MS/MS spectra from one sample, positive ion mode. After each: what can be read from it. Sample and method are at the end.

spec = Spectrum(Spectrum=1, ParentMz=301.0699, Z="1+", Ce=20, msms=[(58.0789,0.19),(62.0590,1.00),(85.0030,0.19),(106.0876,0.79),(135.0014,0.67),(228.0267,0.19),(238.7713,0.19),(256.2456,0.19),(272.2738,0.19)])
By mass alone: 106.0876 C4H12NO2+, 62.0590 C2H8NO+. No formula scored well. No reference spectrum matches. Retention 1209 s.

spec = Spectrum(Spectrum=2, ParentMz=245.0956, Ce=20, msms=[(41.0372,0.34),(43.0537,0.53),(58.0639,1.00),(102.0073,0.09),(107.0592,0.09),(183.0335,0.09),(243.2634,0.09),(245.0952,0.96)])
By mass alone: 58.0639 C3H8N+, 43.0537 C3H7+, 41.0372 C3H5+. Candidate ion formulas, none certain: C10H17N2O3S+ (score 0.18, explains 91%); C6H17N2O8+ (score 0.18, explains 83%). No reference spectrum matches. Retention 1209 s.

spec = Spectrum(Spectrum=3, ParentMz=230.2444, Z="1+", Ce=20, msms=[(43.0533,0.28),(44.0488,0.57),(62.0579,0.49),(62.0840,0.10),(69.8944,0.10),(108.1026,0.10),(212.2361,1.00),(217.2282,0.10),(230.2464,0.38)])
Ion formula probably C14H32NO+. (p = 0.51). Retention 1209 s.
Structure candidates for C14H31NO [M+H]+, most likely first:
- 12-(dimethylamino)dodecan-6-ol, CCCCCC(O)CCCCCCN(C)C: 0.20
- other: 0.80
Peak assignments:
- 230.2464 precursor
- 212.2361 C14H30N+
- 62.0579 C2H8NO+
- 44.0488 C2H6N+
- 43.0533 C3H7+

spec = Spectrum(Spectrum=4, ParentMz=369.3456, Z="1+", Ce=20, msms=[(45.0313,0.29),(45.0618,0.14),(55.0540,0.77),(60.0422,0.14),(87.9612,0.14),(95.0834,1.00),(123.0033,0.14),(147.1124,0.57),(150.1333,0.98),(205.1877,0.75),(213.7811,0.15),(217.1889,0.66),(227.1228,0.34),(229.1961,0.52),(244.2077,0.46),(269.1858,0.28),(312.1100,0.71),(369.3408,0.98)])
Composition C27H45+; not identified further. A better scan would help confirm this. Retention 1209 s.

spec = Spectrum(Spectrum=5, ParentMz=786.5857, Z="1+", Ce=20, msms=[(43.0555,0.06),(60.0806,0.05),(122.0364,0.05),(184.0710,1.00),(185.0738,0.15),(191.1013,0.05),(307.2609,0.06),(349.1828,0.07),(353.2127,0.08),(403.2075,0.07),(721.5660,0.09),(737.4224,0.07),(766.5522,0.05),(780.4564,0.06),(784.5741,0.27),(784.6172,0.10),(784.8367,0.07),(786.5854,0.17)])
Ion formula probably C44H85NO8P+. A better scan would help confirm this. (p = 0.69). Retention 1209 s.
Peak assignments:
- 307.2609 C20H35O2+
- 184.0710 C5H15NO4P+
- 60.0806 C3H10N+
- 43.0555 C3H7+

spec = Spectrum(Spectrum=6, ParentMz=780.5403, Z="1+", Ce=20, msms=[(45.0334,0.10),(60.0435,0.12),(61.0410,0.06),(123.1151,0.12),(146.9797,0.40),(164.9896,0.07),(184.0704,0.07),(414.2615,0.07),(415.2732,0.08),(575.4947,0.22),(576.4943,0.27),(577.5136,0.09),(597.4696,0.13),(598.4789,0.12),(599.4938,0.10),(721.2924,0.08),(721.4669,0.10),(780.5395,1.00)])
A weak lead: PC 34:2, C42H80NO8P, [M+Na]+. A better scan would help confirm this. (p = 0.59). Retention 1210 s.
Peak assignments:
- 780.5395 precursor
- 721.4669 C39H71NaO8P+
- 146.9797 C2H5NaO4P+
- 60.0435 C2H6NO+
- 45.0334 C2H5O+

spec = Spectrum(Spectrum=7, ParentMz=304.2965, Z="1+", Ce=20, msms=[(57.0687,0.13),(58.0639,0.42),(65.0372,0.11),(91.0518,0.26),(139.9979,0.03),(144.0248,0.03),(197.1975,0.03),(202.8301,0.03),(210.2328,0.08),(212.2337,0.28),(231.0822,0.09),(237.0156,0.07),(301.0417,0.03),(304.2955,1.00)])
Likely Benzododecinium, CCCCCCCCCCCC[N+](C)(C)Cc1ccccc1 or a close isomer (C21H38N, [M]+). Class: Benzene and substituted derivatives. (p = 0.89). Retention 1210 s.
Structure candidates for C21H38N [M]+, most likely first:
- Benzododecinium, CCCCCCCCCCCC[N+](C)(C)Cc1ccccc1: 0.89
- other: 0.11
Peak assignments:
- 304.2955 precursor
- 212.2337 C14H30N+
- 91.0518 C7H7+
- 65.0372 C5H5+
- 58.0639 C3H8N+
- 57.0687 C4H9+

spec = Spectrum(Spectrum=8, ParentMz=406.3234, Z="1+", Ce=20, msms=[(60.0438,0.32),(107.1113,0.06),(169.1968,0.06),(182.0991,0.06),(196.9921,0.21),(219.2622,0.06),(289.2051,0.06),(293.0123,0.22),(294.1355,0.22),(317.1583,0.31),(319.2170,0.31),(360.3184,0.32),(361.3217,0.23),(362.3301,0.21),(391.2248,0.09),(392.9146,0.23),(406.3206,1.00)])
Precursor loses CH2O2 to 360.3184. By mass alone: 60.0438 C2H6NO+. No formula scored well. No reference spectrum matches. Retention 1210 s.

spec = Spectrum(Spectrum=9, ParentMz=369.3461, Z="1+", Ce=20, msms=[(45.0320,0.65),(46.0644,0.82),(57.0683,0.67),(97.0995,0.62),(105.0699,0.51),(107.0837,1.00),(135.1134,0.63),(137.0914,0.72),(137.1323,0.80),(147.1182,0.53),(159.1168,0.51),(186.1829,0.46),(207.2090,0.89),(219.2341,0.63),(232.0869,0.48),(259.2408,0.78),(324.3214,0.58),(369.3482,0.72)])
Composition C27H45+; not identified further. A better scan would help confirm this. (p = 0.96) The spectrum may be mixed. Retention 1210 s.
Peak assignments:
- 369.3482 precursor
- 259.2408 C19H31+
- 207.2090 C15H27+
- 159.1168 C12H15+
- 137.1323 C10H17+
- 107.0837 C8H11+
- 105.0699 C8H9+
- 97.0995 C7H13+
- 57.0683 C4H9+

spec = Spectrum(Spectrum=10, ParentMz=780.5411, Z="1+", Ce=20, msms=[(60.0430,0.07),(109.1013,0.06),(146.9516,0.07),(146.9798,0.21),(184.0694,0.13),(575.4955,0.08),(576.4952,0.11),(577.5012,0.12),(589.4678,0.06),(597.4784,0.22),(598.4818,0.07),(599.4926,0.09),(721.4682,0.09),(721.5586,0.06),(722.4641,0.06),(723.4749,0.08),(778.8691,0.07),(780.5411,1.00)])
A weak lead: PC 34:2, C42H80NO8P, [M+Na]+. A better scan would help confirm this. (p = 0.58). Retention 1210 s.
Peak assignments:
- 780.5411 precursor
- 722.4641 C38H70NNaO8P+
- 721.4682 C39H71NaO8P+
- 146.9798 C2H5NaO4P+
- 109.1013 C8H13+
- 60.0430 C2H6NO+

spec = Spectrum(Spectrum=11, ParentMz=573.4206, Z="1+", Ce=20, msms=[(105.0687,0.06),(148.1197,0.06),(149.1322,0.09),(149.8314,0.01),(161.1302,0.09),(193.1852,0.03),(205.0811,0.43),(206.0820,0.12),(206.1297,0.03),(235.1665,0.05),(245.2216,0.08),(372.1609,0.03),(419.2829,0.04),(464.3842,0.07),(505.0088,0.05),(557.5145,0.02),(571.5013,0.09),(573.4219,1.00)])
By mass alone: 149.1322 C11H17+. Candidate ion formulas, none certain: C34H57N2O5+ (score 0.14, explains 67%). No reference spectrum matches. Retention 1210 s.

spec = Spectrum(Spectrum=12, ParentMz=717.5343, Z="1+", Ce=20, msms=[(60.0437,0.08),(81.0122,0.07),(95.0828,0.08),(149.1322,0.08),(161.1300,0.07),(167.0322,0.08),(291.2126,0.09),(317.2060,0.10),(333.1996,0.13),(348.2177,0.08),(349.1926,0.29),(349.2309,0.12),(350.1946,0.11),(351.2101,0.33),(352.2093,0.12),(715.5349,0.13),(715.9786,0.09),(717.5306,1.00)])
By mass alone: 149.1322 C11H17+, 60.0437 C2H6NO+. No formula scored well. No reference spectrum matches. Retention 1210 s.

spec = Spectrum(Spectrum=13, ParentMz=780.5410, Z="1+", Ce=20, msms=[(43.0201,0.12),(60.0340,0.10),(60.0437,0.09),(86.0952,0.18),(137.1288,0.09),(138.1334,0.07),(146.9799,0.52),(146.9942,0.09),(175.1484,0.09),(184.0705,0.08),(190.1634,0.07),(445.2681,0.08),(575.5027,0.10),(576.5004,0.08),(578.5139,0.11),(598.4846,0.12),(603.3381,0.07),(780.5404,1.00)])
A weak lead: PC 34:2, C42H80NO8P, [M+Na]+. A better scan would help confirm this. (p = 0.60). Retention 1211 s.
Peak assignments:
- 780.5404 precursor
- 175.1484 C13H19+
- 146.9799 C2H5NaO4P+
- 86.0952 C5H12N+
- 60.0437 C2H6NO+

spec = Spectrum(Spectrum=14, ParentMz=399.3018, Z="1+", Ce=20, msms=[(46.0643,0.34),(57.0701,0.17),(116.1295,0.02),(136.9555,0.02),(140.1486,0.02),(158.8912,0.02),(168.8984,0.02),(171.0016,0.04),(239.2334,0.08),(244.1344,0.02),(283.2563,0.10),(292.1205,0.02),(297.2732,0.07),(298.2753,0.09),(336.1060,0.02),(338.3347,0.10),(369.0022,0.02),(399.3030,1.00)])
By mass alone: 57.0701 C4H9+, 46.0643 C2H8N+. No formula scored well. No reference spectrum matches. Retention 1211 s.

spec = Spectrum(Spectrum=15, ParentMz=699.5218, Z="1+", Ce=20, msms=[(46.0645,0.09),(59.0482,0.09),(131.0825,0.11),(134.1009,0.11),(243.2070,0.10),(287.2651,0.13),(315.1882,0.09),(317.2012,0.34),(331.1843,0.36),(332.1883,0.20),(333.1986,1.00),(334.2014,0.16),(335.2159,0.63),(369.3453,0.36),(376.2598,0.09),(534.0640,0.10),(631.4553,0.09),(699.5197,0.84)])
By mass alone: 59.0482 C3H7O+, 46.0645 C2H8N+. No formula scored well. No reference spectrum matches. Retention 1211 s.

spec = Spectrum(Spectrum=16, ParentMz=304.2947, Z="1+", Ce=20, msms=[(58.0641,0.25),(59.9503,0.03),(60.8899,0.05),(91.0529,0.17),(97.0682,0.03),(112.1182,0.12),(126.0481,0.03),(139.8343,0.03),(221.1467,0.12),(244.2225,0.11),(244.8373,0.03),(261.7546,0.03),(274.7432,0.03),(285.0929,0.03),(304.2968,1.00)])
Composition C21H38N+; not identified further. A better scan would help confirm this. Retention 1211 s.

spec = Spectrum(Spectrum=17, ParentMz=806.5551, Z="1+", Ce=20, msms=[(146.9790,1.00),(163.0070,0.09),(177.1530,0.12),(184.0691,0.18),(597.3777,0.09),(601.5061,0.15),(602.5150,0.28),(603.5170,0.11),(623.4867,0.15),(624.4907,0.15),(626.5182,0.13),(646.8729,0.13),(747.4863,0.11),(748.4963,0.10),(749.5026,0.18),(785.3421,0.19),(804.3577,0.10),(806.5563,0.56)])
Precursor loses C3H9N to 747.4863. No formula scored well. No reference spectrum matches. Retention 1211 s.

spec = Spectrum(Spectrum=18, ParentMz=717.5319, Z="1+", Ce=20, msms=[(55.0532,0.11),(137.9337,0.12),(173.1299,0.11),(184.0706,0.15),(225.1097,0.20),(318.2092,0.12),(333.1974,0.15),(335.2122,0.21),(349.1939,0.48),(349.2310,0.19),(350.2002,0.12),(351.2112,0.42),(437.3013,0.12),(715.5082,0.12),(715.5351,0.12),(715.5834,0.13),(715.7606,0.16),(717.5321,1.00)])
By mass alone: 55.0532 C4H7+. No formula scored well. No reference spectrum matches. Retention 1211 s.

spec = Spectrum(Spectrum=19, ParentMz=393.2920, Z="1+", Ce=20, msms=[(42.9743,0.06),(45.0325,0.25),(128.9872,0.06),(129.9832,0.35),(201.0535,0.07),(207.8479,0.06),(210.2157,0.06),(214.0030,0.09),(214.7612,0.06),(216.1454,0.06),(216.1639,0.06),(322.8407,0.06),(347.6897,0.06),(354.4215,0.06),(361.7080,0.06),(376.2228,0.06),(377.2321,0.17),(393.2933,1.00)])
Ion formula probably C22H42NaO4+. A better scan would help confirm this. Retention 1211 s.

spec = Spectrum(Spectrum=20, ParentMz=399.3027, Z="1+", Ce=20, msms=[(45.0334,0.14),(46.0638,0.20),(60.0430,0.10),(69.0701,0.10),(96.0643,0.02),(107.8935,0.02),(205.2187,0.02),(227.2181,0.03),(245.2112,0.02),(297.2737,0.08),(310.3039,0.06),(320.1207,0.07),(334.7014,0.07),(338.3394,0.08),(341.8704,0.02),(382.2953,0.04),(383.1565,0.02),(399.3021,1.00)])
By mass alone: 69.0701 C5H9+, 60.0430 C2H6NO+, 46.0638 C2H8N+, 45.0334 C2H5O+. No formula scored well. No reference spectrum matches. Retention 1211 s.

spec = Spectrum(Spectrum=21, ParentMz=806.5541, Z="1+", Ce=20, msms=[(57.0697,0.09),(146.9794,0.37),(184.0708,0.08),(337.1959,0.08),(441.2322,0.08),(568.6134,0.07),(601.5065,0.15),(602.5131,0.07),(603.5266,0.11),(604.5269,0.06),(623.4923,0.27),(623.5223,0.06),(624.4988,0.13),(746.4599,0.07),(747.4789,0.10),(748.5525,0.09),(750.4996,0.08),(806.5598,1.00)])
Precursor loses C3H9N to 747.4789. By mass alone: 57.0697 C4H9+. No formula scored well. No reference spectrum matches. Retention 1212 s.

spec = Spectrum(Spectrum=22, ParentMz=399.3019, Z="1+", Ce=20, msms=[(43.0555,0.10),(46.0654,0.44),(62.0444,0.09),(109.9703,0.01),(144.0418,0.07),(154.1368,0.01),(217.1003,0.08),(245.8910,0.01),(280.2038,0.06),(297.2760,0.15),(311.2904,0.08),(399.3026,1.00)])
By mass alone: 46.0654 C2H8N+, 43.0555 C3H7+. Candidate ion formulas, none certain: C25H39N2O2+ (score 0.14, explains 79%). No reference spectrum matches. Retention 1212 s.

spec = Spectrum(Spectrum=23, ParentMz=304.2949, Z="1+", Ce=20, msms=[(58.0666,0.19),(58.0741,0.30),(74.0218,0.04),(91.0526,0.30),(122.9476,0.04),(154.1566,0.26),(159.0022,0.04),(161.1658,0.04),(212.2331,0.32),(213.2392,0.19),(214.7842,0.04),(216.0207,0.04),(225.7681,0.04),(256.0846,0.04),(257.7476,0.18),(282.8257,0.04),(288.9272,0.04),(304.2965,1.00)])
Composition C21H38N+; not identified further. A better scan would help confirm this. Retention 1212 s.

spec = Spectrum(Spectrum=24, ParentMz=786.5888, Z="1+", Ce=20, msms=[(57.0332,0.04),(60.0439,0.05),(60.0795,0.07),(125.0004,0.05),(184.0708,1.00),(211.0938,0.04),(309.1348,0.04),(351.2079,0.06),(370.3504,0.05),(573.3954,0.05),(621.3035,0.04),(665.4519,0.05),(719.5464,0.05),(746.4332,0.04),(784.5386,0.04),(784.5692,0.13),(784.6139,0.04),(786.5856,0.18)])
Ion formula probably C44H85NO8P+. A better scan would help confirm this. (p = 0.73). Retention 1212 s.
Peak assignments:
- 211.0938 C11H15O4+
- 184.0708 C5H15NO4P+
- 125.0004 C2H6O4P+
- 60.0795 C3H10N+
- 60.0439 C2H6NO+
- 57.0332 C3H5O+

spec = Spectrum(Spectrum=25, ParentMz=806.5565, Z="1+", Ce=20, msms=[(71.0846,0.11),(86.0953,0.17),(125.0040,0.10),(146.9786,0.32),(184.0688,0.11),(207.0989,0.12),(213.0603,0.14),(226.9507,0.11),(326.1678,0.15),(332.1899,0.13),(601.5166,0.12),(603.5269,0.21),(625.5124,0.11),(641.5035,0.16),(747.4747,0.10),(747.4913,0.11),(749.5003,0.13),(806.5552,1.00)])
By mass alone: 86.0953 C5H12N+, 71.0846 C5H11+. Possible markers: 86.0953 (leucine or isoleucine immonium). No formula scored well. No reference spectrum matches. Retention 1212 s.

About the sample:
Species: Homo sapiens
MS platform: Bruker TIMS tof MS
Preparation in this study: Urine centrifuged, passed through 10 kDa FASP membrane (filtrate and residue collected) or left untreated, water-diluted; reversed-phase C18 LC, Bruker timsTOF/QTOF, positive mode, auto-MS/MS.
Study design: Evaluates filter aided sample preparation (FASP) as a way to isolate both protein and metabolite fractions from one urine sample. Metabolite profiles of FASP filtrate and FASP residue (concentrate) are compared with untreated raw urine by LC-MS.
Material: urine
Extract: FASP filtrate
Sample: factor: Metabolite peak Area; sample source: Urine
Dataset: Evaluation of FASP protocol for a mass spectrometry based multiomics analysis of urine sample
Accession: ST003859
